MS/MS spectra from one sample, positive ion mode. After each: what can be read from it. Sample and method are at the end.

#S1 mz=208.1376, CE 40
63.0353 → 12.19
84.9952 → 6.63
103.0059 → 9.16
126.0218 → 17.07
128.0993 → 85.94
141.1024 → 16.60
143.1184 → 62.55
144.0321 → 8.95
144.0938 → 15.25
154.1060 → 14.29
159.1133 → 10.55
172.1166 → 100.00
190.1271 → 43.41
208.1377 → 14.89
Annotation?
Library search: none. Formula: undetermined. Losses from the precursor: H2O to 190.1271, 2 H2O to 172.1166, 3 H2O to 154.1060. Retention time: 988 s.

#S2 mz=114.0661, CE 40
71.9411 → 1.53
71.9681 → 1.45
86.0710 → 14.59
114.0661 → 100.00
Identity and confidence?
Ion C4H8N3O+, likely [M+H]+ of C4H7N3O; structure open. Retention time: 1015 s.
Assigned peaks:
m/z 114.0661 C4H8N3O+ (precursor)
m/z 86.0710 C3H8N3+
Candidates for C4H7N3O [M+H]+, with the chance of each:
Creatinine, CN1CC(=O)NC1=N, p=0.11
not listed, p=0.89

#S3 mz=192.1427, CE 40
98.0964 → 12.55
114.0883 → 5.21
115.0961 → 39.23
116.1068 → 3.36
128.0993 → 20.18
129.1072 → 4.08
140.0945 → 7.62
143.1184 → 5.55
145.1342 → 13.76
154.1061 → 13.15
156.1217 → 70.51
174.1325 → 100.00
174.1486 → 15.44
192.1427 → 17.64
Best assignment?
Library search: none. Formula: undetermined. Losses from the precursor: H2O to 174.1325, 2 H2O to 156.1217. Retention time: 980 s.

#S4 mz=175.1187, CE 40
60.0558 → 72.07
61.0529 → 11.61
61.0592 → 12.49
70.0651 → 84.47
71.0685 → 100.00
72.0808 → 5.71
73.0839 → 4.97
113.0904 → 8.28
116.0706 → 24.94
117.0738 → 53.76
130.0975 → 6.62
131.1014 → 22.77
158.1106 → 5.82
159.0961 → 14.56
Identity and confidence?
Composition C6H15N4O2+; not identified further. Some main peaks are unassigned, so the spectrum may be mixed. Retention time: 1007 s.

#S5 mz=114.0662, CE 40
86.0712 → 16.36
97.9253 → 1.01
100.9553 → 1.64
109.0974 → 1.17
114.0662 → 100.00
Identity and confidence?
Ion C4H8N3O+, likely [M+H]+ of C4H7N3O; structure open. Retention time: 992 s.
Assigned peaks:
m/z 114.0662 C4H8N3O+ (precursor)
m/z 86.0712 C3H8N3+
Candidates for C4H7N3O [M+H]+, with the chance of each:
Creatinine, CN1CC(=O)NC1=N, p=0.11
not listed, p=0.89

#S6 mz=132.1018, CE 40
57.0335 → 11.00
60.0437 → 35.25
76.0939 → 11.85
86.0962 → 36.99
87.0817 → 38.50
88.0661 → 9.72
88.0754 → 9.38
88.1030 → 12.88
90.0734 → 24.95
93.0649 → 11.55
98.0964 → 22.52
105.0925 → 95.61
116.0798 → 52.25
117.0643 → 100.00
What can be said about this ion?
Ion C6H14NO2+, likely [M+H]+ of C6H13NO2; structure open. Some main peaks are unassigned, so the spectrum may be mixed. Retention time: 992 s.

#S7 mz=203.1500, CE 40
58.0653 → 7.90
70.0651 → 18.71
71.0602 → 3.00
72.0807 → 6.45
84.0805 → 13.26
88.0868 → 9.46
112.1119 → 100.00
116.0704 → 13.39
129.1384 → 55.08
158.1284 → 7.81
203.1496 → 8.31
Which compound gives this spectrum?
Tentatively Symmetric dimethylarginine, CN=C(NC)NCCCC(N)C(=O)O (C8H18N4O2, [M+H]+). Class: Carboxylic acids and derivatives. The spectrum may be mixed. Retention time: 983 s.
Assigned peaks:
m/z 203.1496 C8H19N4O2+ (precursor)
m/z 158.1284 C7H16N3O+
m/z 129.1384 C7H17N2+
m/z 116.0704 C5H10NO2+
m/z 112.1119 C7H14N+
m/z 88.0868 C3H10N3+
m/z 84.0805 C5H10N+
m/z 72.0807 C4H10N+
m/z 70.0651 C4H8N+
m/z 58.0653 C3H8N+
Candidates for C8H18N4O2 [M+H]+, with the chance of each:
Symmetric dimethylarginine, CN=C(NC)NCCCC(N)C(=O)O, p=0.51
C[N+](C)=C(N)NCCCC(N)C(=O)[O-], p=0.04
not listed, p=0.45

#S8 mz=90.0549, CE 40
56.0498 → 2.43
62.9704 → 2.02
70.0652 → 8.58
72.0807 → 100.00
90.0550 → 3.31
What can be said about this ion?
Tentative composition C3H8NO2+. Some main peaks are unassigned, so the spectrum may be mixed. Retention time: 987 s.

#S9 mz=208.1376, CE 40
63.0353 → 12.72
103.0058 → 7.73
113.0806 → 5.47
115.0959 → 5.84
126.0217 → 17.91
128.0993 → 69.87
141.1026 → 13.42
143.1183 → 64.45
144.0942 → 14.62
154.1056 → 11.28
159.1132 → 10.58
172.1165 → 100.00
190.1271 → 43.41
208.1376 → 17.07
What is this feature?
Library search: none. Formula: undetermined. Losses from the precursor: H2O to 190.1271, 2 H2O to 172.1165, 3 H2O to 154.1056. Retention time: 1013 s.

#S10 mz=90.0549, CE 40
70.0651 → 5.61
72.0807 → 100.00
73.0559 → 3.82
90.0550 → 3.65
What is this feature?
Tentative composition C3H8NO2+. Some main peaks are unassigned, so the spectrum may be mixed. Retention time: 1011 s.

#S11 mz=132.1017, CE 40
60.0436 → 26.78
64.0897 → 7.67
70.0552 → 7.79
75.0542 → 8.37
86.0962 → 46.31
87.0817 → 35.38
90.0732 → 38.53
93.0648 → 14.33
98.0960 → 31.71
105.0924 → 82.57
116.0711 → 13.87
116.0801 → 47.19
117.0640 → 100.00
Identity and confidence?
Ion C6H14NO2+, likely [M+H]+ of C6H13NO2; structure open. Retention time: 978 s.

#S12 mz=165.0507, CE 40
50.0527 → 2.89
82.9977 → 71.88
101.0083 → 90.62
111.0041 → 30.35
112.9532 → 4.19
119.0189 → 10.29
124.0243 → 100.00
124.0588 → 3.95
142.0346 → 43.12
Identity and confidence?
Reads as magnesium adduct ion (MgC6H9N2O2+). Retention time: 995 s.

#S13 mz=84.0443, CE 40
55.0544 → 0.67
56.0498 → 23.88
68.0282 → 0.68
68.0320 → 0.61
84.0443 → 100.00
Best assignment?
Tentative composition C4H6NO+. Retention time: 1005 s.
Assigned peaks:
m/z 84.0443 C4H6NO+ (precursor)
m/z 56.0498 C3H6N+

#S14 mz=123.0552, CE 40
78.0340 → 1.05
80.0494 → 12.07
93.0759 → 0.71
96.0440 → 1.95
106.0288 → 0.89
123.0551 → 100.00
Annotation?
Tentatively Nicotinamide, NC(=O)c1cccnc1 (C6H6N2O, [M+H]+). Class: Pyridines and derivatives. Retention time: 993 s.
Assigned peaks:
m/z 123.0551 C6H7N2O+ (precursor)
m/z 106.0288 C6H4NO+
m/z 96.0440 C5H6NO+
m/z 80.0494 C5H6N+
m/z 78.0340 C5H4N+
Candidates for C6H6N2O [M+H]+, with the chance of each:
Nicotinamide, NC(=O)c1cccnc1, p=0.61
not listed, p=0.39

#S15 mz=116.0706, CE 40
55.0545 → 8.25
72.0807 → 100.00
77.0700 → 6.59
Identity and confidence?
Ion C5H10NO2+, likely [M+H]+ of C5H9NO2; structure open. Retention time: 987 s.
Assigned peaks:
m/z 72.0807 C4H10N+
m/z 55.0545 C4H7+

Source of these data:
Organism: Mus musculus
Acquired on: Thermo Q Exactive Orbitrap
Treatment: none (no isotopic labeling)
Material: embryonic stem cell derived eye organoids
Genotype: wild type
Strain: Rx-GFP knock-in EB5 embryonic stem cell line
Extract: 80% methanol
Sample metadata: chromatography: HILIC; XBridge BEH Amide (100 x 3.0mm, 3.5um)
Dataset: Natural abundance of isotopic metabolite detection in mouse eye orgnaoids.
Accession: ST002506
